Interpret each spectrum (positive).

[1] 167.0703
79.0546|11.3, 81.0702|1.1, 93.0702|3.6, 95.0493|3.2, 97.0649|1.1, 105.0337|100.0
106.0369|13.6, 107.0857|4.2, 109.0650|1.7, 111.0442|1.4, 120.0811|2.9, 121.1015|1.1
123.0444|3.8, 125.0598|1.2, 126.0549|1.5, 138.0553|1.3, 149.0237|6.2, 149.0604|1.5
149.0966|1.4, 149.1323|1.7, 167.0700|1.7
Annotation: Tentatively 2-Hydroxyethyl benzoate, O=C(OCCO)c1ccccc1 (C9H10O3, [M+H]+). (p = 0.69). RT 0.1 min.
Assigned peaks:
79.0546: C6H7+ loss of C3H4O3
105.0337: C7H5O+ loss of C2H6O2
167.0700: precursor
Possible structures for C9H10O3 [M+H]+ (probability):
2-Hydroxyethyl benzoate, O=C(OCCO)c1ccccc1 0.69
not listed 0.31

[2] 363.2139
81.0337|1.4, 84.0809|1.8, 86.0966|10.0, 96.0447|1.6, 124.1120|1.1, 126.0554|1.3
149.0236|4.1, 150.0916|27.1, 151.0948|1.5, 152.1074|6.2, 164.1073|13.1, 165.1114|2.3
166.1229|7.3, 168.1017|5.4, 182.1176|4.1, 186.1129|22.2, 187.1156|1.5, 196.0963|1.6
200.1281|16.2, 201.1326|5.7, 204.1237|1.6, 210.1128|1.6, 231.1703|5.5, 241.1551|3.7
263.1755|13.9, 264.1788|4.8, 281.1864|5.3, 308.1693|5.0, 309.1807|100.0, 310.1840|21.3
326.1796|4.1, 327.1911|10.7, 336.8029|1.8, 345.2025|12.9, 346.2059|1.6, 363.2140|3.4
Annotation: Likely formula C16H30N2O7 ([M+H]+, ion C16H31N2O7+). (p = 0.75). RT 0.1 min.
Assigned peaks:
86.0966: C5H12N+
149.0236: C8H5O3+
150.0916: C9H12NO+
152.1074: C9H14NO+
164.1073: C10H14NO+
166.1229: C10H16NO+
168.1017: C9H14NO2+
182.1176: C10H16NO2+
186.1129: C9H16NO3+
200.1281: C10H18NO3+
231.1703: C11H23N2O3+
263.1755: C15H23N2O2+
281.1864: C15H25N2O3+ loss of CH6O4
308.1693: C13H26NO7+ loss of C3H5N
309.1807: C16H25N2O4+ loss of 3 H2O
327.1911: C16H27N2O5+ loss of 2 H2O
345.2025: C16H29N2O6+ loss of H2O
363.2140: precursor

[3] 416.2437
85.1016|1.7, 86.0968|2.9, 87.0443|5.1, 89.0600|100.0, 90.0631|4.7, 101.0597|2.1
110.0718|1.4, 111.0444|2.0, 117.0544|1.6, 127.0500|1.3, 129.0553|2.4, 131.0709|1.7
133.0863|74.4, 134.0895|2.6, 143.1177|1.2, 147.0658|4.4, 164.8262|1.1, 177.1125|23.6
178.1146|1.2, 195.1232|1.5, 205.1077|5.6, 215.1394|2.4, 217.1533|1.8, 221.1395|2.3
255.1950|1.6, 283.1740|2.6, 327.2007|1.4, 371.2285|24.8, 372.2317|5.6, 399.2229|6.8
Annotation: Tentative composition C24H34NO5+. The call may need more than this one scan. (p = 0.60). RT 0.3 min.
Assigned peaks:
87.0443: C4H7O2+
147.0658: C6H11O4+
205.1077: C9H17O5+

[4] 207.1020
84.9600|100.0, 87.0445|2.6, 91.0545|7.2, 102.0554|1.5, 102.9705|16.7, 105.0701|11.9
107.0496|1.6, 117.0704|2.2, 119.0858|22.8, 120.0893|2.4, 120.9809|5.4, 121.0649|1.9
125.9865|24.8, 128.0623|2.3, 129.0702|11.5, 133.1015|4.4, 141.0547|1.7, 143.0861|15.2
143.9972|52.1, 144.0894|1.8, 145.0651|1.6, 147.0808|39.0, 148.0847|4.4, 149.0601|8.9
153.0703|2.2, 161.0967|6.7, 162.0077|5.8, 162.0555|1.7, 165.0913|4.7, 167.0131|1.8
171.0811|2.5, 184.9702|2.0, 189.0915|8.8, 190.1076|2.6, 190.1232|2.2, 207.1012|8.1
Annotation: Tentative composition C12H15O3+. Some main peaks are unassigned, so the spectrum may be mixed. RT 0.4 min.

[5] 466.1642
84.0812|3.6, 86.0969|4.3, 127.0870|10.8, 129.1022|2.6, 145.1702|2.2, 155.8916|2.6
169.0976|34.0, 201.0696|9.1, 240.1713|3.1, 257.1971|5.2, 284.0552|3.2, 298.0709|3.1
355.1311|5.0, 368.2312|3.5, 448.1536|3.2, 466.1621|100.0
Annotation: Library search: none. No confident formula. Low-mass fragments fit 145.1702 C8H21N2+, 86.0969 C5H12N+, 84.0812 C5H10N+. RT 0.4 min.

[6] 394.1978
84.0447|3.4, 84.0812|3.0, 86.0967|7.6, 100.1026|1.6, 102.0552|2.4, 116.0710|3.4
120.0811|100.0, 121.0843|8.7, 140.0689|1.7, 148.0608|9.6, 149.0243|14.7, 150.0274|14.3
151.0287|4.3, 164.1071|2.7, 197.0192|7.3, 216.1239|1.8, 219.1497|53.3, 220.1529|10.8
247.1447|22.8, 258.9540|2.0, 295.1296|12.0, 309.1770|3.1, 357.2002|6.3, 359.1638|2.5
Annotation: [M+H]+ of C19H27N3O6; a weak lead is Val-Phe-Glu, CC(C)C(N)C(=O)NC(Cc1ccccc1)C(=O)NC(CCC(=O)O)C(=O)O or something close to it. (p = 0.68). RT 0.5 min.
Assigned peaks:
86.0967: C5H12N+
120.0811: C8H10N+
148.0608: C5H10NO4+
149.0243: C8H5O3+
197.0192: C7H5N2O5+
219.1497: C13H19N2O+
247.1447: C14H19N2O2+
295.1296: C14H19N2O5+ loss of C5H9NO
Possible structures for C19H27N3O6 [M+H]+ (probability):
Val-Phe-Glu, CC(C)C(N)C(=O)NC(Cc1ccccc1)C(=O)NC(CCC(=O)O)C(=O)O 0.68
Phe-Val-Glu, CC(C)C(NC(=O)C(N)Cc1ccccc1)C(=O)NC(CCC(=O)O)C(=O)O 0.04
not listed 0.28

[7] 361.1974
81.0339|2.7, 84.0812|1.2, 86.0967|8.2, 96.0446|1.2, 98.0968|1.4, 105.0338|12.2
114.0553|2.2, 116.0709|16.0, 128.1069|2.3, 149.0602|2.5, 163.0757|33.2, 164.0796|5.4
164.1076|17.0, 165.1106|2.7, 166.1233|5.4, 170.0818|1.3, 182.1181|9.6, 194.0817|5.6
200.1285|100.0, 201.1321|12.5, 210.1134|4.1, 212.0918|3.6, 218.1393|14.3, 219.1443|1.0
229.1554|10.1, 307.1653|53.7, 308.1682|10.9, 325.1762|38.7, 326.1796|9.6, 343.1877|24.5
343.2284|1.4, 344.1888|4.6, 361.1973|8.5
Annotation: Likely formula C16H28N2O7 ([M+H]+, ion C16H29N2O7+). (p = 0.75). RT 0.5 min.
Assigned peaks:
86.0967: C5H12N+
105.0338: C7H5O+
116.0709: C5H10NO2+
163.0757: C10H11O2+
164.1076: C10H14NO+
166.1233: C10H16NO+
182.1181: C10H16NO2+
194.0817: C10H12NO3+
200.1285: C10H18NO3+
210.1134: C11H16NO3+
218.1393: C10H20NO4+
229.1554: C11H21N2O3+
307.1653: C16H23N2O4+ loss of 3 H2O
325.1762: C16H25N2O5+ loss of 2 H2O
343.1877: C16H27N2O6+ loss of H2O
361.1973: precursor

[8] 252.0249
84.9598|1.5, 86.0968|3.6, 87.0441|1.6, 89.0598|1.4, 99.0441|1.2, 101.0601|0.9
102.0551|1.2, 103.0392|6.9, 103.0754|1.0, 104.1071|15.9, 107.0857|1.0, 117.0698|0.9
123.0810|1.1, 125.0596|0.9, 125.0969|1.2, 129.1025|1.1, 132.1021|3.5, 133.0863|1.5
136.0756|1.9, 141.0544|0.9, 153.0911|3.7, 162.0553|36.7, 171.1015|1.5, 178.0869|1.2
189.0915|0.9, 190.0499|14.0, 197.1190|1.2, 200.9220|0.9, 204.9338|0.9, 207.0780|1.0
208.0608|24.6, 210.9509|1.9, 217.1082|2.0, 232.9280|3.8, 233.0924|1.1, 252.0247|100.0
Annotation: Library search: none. No confident formula. RT 0.6 min.

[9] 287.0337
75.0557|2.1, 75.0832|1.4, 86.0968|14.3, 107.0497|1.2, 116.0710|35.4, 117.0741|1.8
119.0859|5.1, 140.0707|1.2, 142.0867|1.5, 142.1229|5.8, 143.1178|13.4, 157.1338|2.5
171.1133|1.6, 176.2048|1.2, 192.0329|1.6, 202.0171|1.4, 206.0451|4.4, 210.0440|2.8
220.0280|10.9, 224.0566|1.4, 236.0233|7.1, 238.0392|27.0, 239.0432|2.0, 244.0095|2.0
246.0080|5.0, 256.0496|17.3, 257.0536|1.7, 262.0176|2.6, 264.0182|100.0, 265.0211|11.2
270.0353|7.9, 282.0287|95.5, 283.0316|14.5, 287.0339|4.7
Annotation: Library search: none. No confident formula. Low-mass fragments fit 119.0859 C9H11+, 86.0968 C5H12N+. RT 0.6 min.

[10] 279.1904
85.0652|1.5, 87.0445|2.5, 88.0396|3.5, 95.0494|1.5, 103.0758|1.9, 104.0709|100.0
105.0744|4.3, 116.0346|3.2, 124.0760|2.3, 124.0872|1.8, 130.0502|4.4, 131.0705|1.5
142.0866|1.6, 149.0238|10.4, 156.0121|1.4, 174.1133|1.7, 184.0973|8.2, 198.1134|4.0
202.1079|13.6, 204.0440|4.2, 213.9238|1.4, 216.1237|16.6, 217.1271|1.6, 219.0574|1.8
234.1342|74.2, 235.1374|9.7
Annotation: Likely formula C12H23NO5 ([M+NH4]+, ion C12H27N2O5+). (p = 0.73). RT 0.7 min.
Assigned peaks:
104.0709: C4H10NO2+
130.0502: C5H8NO3+
184.0973: C9H14NO3+ loss of C3H13NO2
198.1134: C10H16NO3+ loss of C2H11NO2
202.1079: C9H16NO4+ loss of C3H11NO
216.1237: C10H18NO4+ loss of C2H9NO
234.1342: C10H20NO5+ loss of C2H7N

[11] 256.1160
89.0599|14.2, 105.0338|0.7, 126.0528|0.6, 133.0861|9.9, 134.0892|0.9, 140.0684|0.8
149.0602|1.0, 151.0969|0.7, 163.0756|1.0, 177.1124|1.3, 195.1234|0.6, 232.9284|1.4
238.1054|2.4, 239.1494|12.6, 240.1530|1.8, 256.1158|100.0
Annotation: Tentatively Hopantenic acid, CC(C)(CO)C(O)C(=O)NCCCC(=O)O (C10H19NO5, [M+Na]+). (p = 0.55). RT 0.8 min.
Assigned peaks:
89.0599: C4H9O2+
105.0338: C7H5O+
126.0528: C4H9NNaO2+
133.0861: C6H13O3+
140.0684: C5H11NNaO2+
149.0602: C9H9O2+
151.0969: C6H15O4+
163.0756: C10H11O2+ loss of H8NNaO3
177.1124: C8H17O4+ loss of C2H2NNaO
238.1054: C10H17NNaO4+ loss of H2O
256.1158: precursor
Possible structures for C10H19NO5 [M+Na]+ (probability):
Hopantenic acid, CC(C)(CO)C(O)C(=O)NCCCC(=O)O 0.55
not listed 0.45

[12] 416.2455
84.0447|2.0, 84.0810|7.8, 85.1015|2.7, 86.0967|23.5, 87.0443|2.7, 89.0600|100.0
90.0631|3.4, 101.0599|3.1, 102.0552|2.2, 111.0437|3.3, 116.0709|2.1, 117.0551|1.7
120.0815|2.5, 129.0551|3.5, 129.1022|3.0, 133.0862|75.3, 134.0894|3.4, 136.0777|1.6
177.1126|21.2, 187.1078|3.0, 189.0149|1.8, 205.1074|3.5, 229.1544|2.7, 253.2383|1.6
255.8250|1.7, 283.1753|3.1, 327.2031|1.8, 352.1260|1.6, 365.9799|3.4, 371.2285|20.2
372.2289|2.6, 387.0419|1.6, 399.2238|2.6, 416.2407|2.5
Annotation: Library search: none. No confident formula. Low-mass fragments fit 89.0600 C4H9O2+, 86.0967 C5H12N+, 84.0810 C5H10N+. RT 0.8 min.

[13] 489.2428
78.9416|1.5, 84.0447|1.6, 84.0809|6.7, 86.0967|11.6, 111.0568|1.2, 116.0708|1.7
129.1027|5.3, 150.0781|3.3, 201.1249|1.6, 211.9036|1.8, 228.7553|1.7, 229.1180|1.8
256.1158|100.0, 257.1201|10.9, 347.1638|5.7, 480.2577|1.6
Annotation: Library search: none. No confident formula. Low-mass fragments fit 86.0967 C5H12N+, 84.0809 C5H10N+. RT 0.8 min.

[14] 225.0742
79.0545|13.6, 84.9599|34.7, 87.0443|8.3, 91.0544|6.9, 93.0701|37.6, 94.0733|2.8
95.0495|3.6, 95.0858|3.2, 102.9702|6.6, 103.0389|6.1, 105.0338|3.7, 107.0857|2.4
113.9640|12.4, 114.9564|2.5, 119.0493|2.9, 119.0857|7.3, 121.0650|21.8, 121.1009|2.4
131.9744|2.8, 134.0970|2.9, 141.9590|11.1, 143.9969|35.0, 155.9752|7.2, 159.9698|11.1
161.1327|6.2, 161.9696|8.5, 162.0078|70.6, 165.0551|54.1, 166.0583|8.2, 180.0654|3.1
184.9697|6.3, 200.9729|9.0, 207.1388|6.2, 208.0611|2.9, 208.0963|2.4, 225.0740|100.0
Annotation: Tentative composition C9H14NaO5+. The call may need more than this one scan. RT 0.9 min.

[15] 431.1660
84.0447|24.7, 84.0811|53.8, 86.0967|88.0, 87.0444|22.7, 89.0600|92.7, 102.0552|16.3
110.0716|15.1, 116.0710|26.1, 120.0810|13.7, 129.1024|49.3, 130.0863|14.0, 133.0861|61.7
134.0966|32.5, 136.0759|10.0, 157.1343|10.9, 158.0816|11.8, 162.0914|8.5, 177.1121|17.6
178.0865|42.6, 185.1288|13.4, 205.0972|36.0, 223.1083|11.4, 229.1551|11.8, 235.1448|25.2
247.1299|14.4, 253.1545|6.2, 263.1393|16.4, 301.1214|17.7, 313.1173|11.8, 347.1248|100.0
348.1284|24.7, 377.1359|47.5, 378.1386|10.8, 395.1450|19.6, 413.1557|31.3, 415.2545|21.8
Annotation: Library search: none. Candidate ion formulas, none certain: C18H27N2O10+ (93% of fragment height). If right, neutral C18H26N2O10, [M+H]+. Assuming C18H27N2O10+: fragments: 413.1557 C18H25N2O9+, 395.1450 C18H23N2O8+, 377.1359 C18H21N2O7+, 347.1248 C17H19N2O6+, 313.1173 C17H17N2O4+, 263.1393 C14H19N2O3+, 253.1545 C13H21N2O3+, 247.1299 C10H19N2O5+, 235.1448 C13H19N2O2+, 229.1551 C11H21N2O3+, 223.1083 C11H15N2O3+, 205.0972 C11H13N2O2+, 185.1288 C9H17N2O2+, 178.0865 C10H12NO2+, 177.1121 C8H17O4+, 162.0914 C10H12NO+, 158.0816 C7H12NO3+, 157.1343 C8H17N2O+, 136.0759 C8H10NO+, 134.0966 C9H12N+, 133.0861 C6H13O3+, 130.0863 C6H12NO2+, 129.1024 C6H13N2O+, 120.0810 C8H10N+, 116.0710 C5H10NO2+, 102.0552 C4H8NO2+, 89.0600 C4H9O2+, 87.0444 C4H7O2+, 86.0967 C5H12N+, 84.0811 C5H10N+, 84.0447 C4H6NO+. Mass differences fit H2O to 413.1557, 2 H2O to 395.1450, 3 H2O to 377.1359. RT 0.9 min.

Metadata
Acquired on: Q Exactive
Run type: blank
Method: C18 UHPLC, Q Exactive, positive mode
Study: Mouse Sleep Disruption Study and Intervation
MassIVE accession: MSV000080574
